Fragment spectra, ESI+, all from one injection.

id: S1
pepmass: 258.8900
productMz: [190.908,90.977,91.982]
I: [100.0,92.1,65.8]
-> Reads as inorganic or metal-containing ion. A better scan would help confirm this. (p = 0.78). It comes off at 572 s.

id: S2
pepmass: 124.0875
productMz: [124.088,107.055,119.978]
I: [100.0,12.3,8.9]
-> Composition C6H10N3+; not identified further. A better scan would help confirm this. It comes off at 567 s.

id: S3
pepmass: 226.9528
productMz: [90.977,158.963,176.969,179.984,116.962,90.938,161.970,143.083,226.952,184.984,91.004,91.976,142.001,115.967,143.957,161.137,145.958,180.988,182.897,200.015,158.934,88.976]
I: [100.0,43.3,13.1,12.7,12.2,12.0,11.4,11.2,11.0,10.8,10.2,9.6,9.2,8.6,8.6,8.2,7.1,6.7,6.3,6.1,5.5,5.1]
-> Probably not a sample metabolite as such: salt cluster ion, C3HO4F3Na3+. A better scan would help confirm this. (p = 0.95). It comes off at 589 s.

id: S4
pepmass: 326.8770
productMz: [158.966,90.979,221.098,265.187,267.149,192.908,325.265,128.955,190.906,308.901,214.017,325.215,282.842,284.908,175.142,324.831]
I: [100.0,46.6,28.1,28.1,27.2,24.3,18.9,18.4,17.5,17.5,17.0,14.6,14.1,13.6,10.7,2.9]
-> Reads as inorganic or metal-containing ion. A better scan would help confirm this. (p = 0.78). It comes off at 575 s.

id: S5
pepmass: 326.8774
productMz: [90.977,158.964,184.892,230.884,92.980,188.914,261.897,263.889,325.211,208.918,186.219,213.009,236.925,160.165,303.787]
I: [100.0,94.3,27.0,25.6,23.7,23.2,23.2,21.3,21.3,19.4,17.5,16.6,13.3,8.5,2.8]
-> Reads as inorganic or metal-containing ion. A better scan would help confirm this. (p = 0.77). It comes off at 569 s.

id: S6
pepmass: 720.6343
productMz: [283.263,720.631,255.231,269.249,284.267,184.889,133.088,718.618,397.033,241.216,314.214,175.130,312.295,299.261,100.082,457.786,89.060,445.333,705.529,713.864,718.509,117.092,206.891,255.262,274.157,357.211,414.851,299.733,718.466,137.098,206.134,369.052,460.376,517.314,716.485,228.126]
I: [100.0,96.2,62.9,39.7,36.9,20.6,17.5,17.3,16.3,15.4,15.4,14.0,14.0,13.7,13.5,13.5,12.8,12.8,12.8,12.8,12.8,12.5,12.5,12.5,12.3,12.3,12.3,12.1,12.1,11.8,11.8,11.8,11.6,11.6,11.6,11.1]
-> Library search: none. Formula: undetermined. Fragments with one fitting formula: 117.092 C6H13O2+, 89.060 C4H9O2+. It comes off at 548 s.

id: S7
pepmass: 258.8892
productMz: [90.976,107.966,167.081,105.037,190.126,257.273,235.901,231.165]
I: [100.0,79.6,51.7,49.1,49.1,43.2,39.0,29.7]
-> Reads as inorganic or metal-containing ion. A better scan would help confirm this. (p = 0.78). It comes off at 547 s.

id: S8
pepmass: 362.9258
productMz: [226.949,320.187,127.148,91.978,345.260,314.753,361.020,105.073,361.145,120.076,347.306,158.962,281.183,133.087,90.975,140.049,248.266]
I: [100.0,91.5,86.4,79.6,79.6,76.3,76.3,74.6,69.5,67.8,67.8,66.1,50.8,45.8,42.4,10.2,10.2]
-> Reads as inorganic or metal-containing ion. A better scan would help confirm this. (p = 0.77). It comes off at 568 s.

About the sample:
Source: Homo sapiens
Acquired on: maXis
Treatment: personal products resumed
Clinical group: healthy
Time: week 9
Method: C18 positive ESI, maXis Q-TOF
Material: skin swab, Foot
Title: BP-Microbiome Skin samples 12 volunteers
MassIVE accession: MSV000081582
